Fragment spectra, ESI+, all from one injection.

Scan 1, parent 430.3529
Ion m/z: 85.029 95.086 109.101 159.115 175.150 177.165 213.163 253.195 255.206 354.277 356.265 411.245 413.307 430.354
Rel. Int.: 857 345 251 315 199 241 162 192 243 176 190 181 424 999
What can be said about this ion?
Tentative composition C24H48NO5+. tR 326 s.

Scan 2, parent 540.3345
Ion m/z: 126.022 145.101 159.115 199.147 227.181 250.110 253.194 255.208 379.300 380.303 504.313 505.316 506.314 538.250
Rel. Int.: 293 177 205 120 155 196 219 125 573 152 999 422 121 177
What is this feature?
Tentative composition C29H50NO6S+. This ion alone may not settle the call. (p = 0.77). tR 316 s.
Fragment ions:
m/z 504.313 C29H46NO4S+ (2 H2O lost)
m/z 379.300 C27H39O+
m/z 199.147 C15H19+
m/z 145.101 C11H13+
m/z 126.022 C2H8NO3S+

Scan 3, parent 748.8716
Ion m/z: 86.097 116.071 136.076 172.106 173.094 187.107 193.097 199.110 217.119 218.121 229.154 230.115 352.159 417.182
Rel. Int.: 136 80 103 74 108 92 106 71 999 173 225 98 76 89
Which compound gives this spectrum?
Small ions: 136.076 C8H10NO+, 116.071 C5H10NO2+, 86.097 C5H12N+. tR 222 s.

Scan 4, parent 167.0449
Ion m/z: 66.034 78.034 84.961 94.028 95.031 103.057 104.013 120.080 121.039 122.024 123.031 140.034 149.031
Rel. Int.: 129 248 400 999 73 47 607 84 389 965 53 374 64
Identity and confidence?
[M+H]+ of C7H6N2O3, probably 6-carbamoylpyridine-2-carboxylic acid, NC(=O)c1cccc(C(=O)O)n1. Likely class: Pyridines and derivatives. (p = 0.76). tR 64 s.
Fragment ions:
m/z 140.034 C6H6NO3+ (HCN lost)
m/z 122.024 C6H4NO2+ (CH3NO lost)
m/z 121.039 C6H5N2O+ (CH2O2 lost)
m/z 94.028 C5H4NO+ (C2H3NO2 lost)
m/z 78.034 C5H4N+ (C2H3NO3 lost)
m/z 66.034 C4H4N+
Candidates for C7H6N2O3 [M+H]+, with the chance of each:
6-carbamoylpyridine-2-carboxylic acid, NC(=O)c1cccc(C(=O)O)n1 76%
other 24%

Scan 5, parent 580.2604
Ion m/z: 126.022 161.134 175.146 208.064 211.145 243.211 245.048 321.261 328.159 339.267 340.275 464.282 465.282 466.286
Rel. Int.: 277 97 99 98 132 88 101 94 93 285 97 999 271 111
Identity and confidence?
Composition C26H46NO9S2+; not identified further. tR 268 s.

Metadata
Organism: Acinonyx jubatus
Instrument: maXis
Material: feces
Time: DAY 21
Health: healthy
Treatment: diet change to new meat diet
Method: C18 positive ESI maXis
Dataset: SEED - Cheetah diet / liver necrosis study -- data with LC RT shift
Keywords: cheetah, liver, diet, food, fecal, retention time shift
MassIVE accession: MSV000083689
